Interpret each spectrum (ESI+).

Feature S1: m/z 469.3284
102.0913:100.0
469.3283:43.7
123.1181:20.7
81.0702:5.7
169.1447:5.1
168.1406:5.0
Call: Ion formula probably C25H45N2O6+. It comes off at 167 s.
Annotated peaks: 81.0702 = C6H9+; 102.0913 = C5H12NO+; 469.3283 = precursor

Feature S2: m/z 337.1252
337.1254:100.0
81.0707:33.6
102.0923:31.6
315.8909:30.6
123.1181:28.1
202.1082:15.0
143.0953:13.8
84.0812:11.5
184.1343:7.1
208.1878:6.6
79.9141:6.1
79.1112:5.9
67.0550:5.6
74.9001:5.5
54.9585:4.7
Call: Small ions: 84.0812 C5H10N+, 81.0707 C6H9+, 67.0550 C5H7+. Possible markers: 84.0812 (lysine or pipecolate immonium). It comes off at 160 s.

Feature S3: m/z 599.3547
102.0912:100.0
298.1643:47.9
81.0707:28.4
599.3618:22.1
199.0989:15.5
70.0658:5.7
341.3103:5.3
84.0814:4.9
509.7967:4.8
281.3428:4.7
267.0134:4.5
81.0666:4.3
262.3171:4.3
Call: Small ions: 81.0707 C6H9+, 70.0658 C4H8N+. It comes off at 165 s.

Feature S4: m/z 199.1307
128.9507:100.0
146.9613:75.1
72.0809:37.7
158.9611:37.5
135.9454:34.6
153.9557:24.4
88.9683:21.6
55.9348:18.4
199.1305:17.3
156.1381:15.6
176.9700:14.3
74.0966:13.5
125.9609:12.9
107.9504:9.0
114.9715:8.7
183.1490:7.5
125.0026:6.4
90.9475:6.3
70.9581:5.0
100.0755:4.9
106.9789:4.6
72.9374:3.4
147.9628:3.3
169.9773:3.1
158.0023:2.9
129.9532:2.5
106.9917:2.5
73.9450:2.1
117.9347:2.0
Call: Ion formula probably C9H20NaO3+. This ion alone may not settle the call. Much of the strong signal is not assigned to this ion. It comes off at 169 s.

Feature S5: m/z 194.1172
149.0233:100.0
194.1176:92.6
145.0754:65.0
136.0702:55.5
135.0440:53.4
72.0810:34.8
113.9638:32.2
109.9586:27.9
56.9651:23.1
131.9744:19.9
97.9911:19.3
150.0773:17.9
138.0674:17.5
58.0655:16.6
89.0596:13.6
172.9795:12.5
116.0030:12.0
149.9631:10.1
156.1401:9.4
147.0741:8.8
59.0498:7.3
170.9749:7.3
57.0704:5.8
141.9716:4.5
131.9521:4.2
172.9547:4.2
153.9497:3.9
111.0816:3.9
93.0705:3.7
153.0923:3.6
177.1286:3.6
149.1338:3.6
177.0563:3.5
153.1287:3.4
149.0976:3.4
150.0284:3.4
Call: Ion C11H16NO2+, likely [M+H]+ of C11H15NO2; structure open. Much of the strong signal is not assigned to this ion. It comes off at 168 s.

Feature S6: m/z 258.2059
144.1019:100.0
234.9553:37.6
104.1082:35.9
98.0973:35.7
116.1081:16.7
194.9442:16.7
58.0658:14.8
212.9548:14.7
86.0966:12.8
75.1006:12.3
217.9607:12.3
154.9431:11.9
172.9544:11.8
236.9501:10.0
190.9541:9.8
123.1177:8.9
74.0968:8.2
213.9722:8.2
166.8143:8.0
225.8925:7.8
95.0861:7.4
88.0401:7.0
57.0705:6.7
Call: Ion formula probably C14H28NO3+. The call may need more than this one scan. It comes off at 166 s.

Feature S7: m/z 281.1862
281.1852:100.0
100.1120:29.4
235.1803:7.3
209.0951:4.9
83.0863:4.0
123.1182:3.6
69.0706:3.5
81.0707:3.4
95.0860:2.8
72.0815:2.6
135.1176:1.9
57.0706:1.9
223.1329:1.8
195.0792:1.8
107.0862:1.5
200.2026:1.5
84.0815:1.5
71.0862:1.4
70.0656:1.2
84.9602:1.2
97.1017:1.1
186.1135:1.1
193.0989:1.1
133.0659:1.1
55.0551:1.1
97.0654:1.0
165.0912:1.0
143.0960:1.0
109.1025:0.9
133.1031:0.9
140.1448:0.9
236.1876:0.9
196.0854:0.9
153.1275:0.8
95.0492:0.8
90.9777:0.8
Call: Ion C15H25N2O3+, likely [M+H]+ of C15H24N2O3; structure open. This scan alone may not settle the call. It comes off at 168 s.
Annotated peaks: 57.0706 = C4H9+; 69.0706 = C5H9+; 70.0656 = C4H8N+; 71.0862 = C5H11+; 72.0815 = C4H10N+; 81.0707 = C6H9+; 83.0863 = C6H11+ (C9H14N2O3 lost); 84.0815 = C5H10N+ (C10H15NO3 lost); 95.0860 = C7H11+ (C8H14N2O3 lost); 100.1120 = C6H14N+ (C9H11NO3 lost); 107.0862 = C8H11+ (C7H14N2O3 lost); 135.1176 = C10H15+ (C5H10N2O3 lost); 223.1329 = C13H19O3+ (C2H6N2 lost); 235.1803 = C14H23N2O+ (CH2O2 lost); 281.1852 = precursor

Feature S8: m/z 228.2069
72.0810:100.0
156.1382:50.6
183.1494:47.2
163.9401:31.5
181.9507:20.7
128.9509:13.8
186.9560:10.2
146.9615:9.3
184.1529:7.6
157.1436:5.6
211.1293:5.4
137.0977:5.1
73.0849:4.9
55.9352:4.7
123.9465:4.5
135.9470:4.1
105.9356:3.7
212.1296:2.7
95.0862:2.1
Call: Ion formula probably C12H26N3O+. This scan alone may not settle the call. It comes off at 167 s.
Annotated peaks: 72.0810 = C4H10N+ (C8H16N2O lost); 156.1382 = C9H18NO+ (C3H8N2 lost); 183.1494 = C10H19N2O+ (C2H7N lost)

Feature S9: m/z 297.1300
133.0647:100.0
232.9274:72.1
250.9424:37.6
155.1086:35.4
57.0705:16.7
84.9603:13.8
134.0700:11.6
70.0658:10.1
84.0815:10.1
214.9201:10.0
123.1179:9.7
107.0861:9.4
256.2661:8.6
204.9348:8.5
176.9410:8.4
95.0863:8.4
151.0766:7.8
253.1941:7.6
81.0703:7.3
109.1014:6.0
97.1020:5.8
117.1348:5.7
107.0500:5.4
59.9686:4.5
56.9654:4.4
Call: Small ions: 109.1014 C8H13+, 107.0861 C8H11+, 107.0500 C7H7O+, 97.1020 C7H13+, 95.0863 C7H11+, 84.0815 C5H10N+, 81.0703 C6H9+, 70.0658 C4H8N+, 57.0705 C4H9+. It comes off at 160 s.

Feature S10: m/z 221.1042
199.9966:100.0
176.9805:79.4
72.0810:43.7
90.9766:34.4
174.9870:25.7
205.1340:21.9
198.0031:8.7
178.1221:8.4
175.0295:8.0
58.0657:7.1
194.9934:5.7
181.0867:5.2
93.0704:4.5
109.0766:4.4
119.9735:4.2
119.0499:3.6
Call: Ion formula probably C10H18KN2O+. This ion alone may not settle the call. Much of the strong signal is not assigned to this ion. It comes off at 169 s.

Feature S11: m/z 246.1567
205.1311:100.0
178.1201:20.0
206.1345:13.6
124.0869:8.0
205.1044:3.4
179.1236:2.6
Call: Ion formula probably C12H21N3NaO+. This ion alone may not settle the call. It comes off at 169 s.
Annotated peaks: 124.0869 = C6H10N3+ (C6H11NaO lost); 178.1201 = C9H17NNaO+ (C3H4N2 lost); 205.1311 = C10H18N2NaO+ (C2H3N lost)

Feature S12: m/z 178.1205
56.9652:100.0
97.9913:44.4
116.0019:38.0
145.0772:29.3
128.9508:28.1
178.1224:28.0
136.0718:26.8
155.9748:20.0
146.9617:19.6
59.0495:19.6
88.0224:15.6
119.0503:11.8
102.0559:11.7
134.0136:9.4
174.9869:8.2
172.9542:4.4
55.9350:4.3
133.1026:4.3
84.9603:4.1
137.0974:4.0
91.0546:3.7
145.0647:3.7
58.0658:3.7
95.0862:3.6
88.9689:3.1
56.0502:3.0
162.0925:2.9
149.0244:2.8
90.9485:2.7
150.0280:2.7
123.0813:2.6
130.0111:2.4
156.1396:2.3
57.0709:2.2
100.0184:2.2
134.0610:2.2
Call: Ion formula probably C9H17NNaO+. This ion alone may not settle the call. Much of the strong signal is not assigned to this ion. It comes off at 167 s.

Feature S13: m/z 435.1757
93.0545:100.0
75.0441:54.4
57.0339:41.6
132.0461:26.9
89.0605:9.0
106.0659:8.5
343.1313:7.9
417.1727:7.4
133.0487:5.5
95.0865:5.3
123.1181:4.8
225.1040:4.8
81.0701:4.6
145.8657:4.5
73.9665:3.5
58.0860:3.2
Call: Ion formula probably C21H27N2O8+. It comes off at 166 s.
Structure candidates for C21H26N2O8 [M+H]+, most likely first: O=C(Nc1ccc(Cc2ccc(NC(=O)OCC(O)CO)cc2)cc1)OCC(O)CO (in silico): 0.18; something else: 0.82
Annotated peaks: 57.0339 = C3H5O+; 75.0441 = C3H7O2+; 81.0701 = C6H9+; 89.0605 = C4H9O2+; 93.0545 = C3H9O3+; 106.0659 = C7H8N+

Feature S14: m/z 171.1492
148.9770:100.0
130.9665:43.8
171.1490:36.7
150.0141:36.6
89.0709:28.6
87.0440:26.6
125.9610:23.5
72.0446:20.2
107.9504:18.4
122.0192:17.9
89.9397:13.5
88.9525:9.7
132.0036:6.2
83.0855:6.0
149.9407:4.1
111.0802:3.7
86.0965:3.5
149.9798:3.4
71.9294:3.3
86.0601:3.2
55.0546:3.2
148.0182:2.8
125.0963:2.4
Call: Ion formula probably C9H19N2O+. This scan alone may not settle the call. Much of the strong signal is not assigned to this ion. It comes off at 163 s.

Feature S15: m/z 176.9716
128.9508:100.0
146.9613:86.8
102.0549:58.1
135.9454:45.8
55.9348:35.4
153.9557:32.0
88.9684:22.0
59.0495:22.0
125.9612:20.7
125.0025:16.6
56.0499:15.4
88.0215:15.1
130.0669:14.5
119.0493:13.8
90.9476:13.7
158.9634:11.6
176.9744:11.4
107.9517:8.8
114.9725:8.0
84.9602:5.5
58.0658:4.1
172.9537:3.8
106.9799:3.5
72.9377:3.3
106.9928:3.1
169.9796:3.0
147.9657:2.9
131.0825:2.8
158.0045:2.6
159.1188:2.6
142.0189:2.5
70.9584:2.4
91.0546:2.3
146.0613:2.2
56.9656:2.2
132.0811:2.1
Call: Reads as inorganic or metal-containing ion. It comes off at 163 s.

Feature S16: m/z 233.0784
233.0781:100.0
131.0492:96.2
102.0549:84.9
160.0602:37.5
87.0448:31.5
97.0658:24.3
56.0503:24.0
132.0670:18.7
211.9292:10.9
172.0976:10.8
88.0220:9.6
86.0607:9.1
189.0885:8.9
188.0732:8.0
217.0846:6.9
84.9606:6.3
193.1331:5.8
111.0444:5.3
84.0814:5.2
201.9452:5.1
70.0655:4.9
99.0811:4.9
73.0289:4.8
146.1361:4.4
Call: Ion formula probably C11H14NaO4+. This ion alone may not settle the call. It comes off at 169 s.

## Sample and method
Species: Homo sapiens
MS platform: Q Exactive
Study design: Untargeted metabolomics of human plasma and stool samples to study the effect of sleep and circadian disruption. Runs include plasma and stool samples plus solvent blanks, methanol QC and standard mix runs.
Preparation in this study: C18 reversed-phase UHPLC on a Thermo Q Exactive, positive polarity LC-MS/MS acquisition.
Method: C18 RP-UHPLC, positive mode, Q Exactive
Material: blood plasma
Data set: ONR HumanStudy
MassIVE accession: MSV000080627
